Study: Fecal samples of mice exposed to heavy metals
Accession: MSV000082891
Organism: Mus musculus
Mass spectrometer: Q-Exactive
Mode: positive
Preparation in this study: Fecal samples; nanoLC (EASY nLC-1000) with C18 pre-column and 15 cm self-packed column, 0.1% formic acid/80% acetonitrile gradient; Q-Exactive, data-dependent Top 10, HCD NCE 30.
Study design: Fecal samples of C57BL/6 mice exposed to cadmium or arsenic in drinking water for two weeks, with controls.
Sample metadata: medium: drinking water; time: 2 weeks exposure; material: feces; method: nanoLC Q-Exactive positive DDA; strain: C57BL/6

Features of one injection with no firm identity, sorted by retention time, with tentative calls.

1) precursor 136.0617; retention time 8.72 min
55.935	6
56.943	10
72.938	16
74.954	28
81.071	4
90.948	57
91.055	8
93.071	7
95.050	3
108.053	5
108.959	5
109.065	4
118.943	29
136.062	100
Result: Reads as inorganic or metal-containing ion. Estimated probability 0.80.

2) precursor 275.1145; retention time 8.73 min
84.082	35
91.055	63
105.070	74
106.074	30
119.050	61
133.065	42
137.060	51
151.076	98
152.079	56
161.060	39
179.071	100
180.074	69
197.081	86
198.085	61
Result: Tentative composition C12H20NO4S+. The selected precursor is its M+1 isotope peak. Estimated probability 0.67.

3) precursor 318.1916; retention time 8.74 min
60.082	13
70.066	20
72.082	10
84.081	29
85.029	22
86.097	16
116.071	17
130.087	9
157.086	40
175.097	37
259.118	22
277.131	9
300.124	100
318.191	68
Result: The ion is C15H28NO6+. Estimated probability 1.00.
Assigned peaks: 318.191 C15H28NO6+ (precursor) | 259.118 C12H19O6+ (loss of C3H9N) | 175.097 C8H15O4+ | 157.086 C8H13O3+ | 130.087 C6H12NO2+ | 116.071 C5H10NO2+ | 86.097 C5H12N+ | 85.029 C4H5O2+ | 84.081 C5H10N+ | 72.082 C4H10N+ | 70.066 C4H8N+ | 60.082 C3H10N+
